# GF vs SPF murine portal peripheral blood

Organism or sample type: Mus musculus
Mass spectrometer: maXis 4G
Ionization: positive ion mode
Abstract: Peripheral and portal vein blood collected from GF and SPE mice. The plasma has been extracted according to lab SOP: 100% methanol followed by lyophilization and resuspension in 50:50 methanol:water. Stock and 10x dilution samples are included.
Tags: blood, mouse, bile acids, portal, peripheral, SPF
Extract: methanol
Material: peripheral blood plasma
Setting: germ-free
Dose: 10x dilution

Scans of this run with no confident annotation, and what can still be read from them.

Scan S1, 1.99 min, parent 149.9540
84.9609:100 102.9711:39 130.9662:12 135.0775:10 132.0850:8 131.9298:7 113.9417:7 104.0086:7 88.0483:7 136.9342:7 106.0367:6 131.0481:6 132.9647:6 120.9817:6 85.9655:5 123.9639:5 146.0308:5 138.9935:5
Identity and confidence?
Reads as inorganic or metal-containing ion.

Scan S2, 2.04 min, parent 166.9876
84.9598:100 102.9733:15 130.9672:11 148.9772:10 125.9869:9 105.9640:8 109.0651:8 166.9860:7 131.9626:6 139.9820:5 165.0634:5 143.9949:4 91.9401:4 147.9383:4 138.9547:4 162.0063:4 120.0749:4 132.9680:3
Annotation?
Reads as inorganic or metal-containing ion.

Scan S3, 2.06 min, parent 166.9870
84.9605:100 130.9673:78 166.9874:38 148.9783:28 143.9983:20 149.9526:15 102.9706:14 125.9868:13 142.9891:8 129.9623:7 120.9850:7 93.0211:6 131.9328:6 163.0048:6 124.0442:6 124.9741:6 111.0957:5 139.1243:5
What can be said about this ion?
Reads as inorganic or metal-containing ion.

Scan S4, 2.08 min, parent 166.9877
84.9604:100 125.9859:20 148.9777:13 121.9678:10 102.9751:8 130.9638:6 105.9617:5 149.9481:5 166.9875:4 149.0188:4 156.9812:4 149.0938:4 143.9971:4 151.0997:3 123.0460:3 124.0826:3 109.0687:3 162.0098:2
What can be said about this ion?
Reads as inorganic or metal-containing ion.

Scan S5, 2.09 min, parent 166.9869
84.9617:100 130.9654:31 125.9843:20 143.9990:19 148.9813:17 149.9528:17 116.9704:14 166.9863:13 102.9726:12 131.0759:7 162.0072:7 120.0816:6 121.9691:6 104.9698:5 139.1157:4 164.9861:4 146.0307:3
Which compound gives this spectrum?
Reads as inorganic or metal-containing ion.

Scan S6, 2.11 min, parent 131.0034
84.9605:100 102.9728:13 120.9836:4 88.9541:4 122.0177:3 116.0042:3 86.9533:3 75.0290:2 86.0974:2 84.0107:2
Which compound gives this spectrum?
Reads as inorganic or metal-containing ion.

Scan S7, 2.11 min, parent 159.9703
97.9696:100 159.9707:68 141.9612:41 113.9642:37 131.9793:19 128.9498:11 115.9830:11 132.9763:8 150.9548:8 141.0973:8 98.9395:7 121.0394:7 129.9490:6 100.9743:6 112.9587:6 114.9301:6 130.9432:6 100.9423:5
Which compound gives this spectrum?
Reads as inorganic or metal-containing ion.

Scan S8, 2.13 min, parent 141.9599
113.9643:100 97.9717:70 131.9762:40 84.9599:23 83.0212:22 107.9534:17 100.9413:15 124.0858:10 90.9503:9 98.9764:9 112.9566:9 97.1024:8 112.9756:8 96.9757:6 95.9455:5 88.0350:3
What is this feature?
Reads as inorganic or metal-containing ion.

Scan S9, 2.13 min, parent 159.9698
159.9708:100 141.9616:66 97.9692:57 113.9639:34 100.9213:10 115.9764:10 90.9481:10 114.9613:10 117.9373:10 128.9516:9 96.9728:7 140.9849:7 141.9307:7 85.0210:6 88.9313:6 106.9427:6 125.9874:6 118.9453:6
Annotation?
Reads as inorganic or metal-containing ion.

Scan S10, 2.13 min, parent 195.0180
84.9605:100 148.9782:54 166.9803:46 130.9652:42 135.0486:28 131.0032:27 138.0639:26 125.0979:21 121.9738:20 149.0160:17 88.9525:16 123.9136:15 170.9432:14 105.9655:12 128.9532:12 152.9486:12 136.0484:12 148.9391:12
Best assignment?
Reads as inorganic or metal-containing ion.

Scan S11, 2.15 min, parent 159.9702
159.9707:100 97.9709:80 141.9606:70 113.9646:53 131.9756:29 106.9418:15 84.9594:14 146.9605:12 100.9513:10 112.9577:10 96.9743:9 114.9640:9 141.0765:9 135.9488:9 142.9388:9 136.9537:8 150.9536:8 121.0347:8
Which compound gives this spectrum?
Reads as inorganic or metal-containing ion.

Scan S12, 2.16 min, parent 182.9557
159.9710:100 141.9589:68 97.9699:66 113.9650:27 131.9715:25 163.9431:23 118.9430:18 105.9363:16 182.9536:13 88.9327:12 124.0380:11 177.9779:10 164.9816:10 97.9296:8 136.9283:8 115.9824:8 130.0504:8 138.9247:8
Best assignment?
Reads as inorganic or metal-containing ion.

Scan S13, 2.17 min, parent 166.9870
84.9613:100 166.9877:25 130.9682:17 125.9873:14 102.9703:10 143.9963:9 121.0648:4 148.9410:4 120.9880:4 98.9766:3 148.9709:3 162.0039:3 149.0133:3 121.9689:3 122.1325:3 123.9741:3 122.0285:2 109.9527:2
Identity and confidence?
Reads as inorganic or metal-containing ion.

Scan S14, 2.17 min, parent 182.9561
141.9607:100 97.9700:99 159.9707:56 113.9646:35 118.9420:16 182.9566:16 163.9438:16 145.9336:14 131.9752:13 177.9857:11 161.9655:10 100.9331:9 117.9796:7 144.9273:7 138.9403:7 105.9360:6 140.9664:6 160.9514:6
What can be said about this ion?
Reads as inorganic or metal-containing ion.

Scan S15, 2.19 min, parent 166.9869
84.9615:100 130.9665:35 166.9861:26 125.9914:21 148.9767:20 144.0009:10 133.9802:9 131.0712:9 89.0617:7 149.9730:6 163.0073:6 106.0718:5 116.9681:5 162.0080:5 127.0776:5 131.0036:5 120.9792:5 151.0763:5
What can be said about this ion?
Reads as inorganic or metal-containing ion.

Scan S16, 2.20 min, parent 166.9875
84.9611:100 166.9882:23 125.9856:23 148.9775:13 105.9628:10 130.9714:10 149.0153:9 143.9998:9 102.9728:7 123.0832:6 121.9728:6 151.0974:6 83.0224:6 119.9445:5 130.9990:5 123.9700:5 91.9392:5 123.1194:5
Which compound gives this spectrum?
Reads as inorganic or metal-containing ion.

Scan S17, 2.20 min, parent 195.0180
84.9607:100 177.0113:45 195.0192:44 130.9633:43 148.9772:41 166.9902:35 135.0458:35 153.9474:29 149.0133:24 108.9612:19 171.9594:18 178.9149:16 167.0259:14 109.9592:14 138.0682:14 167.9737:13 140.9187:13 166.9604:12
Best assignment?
Mass differences fit CH2O2 to 149.0133, C2H6O to 148.9772.

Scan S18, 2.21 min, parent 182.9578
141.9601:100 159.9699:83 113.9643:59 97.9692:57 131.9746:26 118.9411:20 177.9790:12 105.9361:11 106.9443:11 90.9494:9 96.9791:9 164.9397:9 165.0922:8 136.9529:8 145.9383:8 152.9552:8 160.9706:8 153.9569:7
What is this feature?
Reads as inorganic or metal-containing ion.

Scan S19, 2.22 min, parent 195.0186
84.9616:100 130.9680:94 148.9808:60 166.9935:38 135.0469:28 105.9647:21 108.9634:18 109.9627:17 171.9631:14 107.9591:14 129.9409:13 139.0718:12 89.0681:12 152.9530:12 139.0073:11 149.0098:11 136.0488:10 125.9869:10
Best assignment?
Reads as inorganic or metal-containing ion.

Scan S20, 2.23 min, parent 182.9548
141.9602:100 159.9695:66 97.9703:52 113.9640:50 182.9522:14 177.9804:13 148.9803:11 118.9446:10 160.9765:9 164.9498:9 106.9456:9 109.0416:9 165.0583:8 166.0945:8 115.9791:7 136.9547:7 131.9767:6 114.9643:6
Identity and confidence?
Reads as inorganic or metal-containing ion.

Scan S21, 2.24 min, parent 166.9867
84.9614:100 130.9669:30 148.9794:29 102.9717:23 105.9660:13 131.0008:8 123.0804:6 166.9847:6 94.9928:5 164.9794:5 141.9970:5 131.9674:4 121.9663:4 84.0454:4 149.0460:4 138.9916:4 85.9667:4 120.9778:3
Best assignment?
Reads as inorganic or metal-containing ion.

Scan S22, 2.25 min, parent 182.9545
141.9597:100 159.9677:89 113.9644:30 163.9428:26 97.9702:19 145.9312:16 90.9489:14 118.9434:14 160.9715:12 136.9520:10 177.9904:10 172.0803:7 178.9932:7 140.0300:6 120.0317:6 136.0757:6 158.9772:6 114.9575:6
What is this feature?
Reads as inorganic or metal-containing ion.

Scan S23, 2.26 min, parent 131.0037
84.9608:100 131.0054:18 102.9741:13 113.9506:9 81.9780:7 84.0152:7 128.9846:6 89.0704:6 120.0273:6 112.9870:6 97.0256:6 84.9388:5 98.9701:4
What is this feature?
Reads as inorganic or metal-containing ion. This scan alone may not settle the call.

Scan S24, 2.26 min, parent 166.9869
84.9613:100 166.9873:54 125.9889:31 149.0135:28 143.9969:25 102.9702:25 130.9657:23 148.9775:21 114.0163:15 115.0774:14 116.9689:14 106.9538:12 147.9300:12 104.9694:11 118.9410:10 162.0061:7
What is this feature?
Reads as inorganic or metal-containing ion.

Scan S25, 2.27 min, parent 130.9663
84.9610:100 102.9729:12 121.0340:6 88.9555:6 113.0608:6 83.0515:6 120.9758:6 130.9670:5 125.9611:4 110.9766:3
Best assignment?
Mass differences fit CO to 102.9729, CH2O2 to 84.9610.
